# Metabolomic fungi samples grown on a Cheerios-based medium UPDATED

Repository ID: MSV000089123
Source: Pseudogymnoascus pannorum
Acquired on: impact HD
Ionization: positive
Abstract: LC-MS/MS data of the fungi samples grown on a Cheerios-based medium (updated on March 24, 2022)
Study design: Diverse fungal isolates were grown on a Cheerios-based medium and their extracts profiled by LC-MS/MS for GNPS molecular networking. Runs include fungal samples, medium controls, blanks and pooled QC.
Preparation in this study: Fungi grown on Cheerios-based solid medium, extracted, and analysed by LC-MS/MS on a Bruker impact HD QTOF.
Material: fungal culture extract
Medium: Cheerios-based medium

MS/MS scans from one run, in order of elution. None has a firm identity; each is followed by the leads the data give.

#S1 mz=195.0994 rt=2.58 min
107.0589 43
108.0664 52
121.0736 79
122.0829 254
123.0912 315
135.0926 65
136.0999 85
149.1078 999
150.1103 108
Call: Small ions: 149.1078 C9H13N2+, 123.0912 C7H11N2+.

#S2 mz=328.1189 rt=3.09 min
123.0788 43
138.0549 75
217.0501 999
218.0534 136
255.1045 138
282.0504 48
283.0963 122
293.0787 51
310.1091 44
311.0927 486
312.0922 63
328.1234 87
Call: Mass differences fit NH3 to 311.0927, CH3NO to 283.0963. Small ions: 138.0549 C7H8NO2+. Tentative formulas, best first: C13H23NNaO5S+ 0.10.

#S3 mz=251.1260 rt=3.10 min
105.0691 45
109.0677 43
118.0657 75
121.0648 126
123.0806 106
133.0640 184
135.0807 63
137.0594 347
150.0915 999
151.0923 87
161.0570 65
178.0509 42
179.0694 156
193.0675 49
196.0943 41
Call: Small ions: 123.0806 C8H11O+, 121.0648 C8H9O+, 118.0657 C8H8N+.

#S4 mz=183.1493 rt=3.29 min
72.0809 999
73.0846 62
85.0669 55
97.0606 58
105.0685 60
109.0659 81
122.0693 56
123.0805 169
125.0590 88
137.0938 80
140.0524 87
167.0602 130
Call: Composition C10H19N2O+; not identified further. This scan alone may not settle the call.
Peak assignments: 123.0805 = C8H11O+ (loss of C2H8N2) | 72.0809 = C4H10N+ (loss of C6H9NO)

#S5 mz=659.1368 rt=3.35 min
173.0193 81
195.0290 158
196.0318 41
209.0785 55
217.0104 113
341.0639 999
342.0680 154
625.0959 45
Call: Best ion formula, uncertain: C32H28NaO14+.
Peak assignments: 341.0639 = C16H14NaO7+ | 217.0104 = C9H6NaO5+ | 209.0785 = C9H14NaO4+ | 195.0290 = C9H7O5+

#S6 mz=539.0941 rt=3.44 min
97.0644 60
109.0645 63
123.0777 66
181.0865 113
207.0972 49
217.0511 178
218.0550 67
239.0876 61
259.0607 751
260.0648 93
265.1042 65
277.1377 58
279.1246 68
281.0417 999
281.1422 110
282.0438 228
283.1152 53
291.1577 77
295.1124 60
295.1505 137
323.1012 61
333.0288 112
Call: Small ions: 109.0645 C7H9O+, 97.0644 C6H9O+.

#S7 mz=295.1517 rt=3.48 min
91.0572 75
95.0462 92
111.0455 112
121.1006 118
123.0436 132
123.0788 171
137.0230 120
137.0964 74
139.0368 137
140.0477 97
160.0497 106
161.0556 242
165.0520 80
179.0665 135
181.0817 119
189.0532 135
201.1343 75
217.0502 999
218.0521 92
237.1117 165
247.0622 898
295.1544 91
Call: Small ions: 137.0964 C9H13O+, 121.1006 C9H13+.

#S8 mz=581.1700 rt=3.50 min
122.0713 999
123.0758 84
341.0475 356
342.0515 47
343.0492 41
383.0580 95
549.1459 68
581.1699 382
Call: Small ions: 122.0713 C6H8N3+. Tentative formulas, best first: C23H24F3N8O7+ 0.50; C26H23F2N8O6+ 0.50.
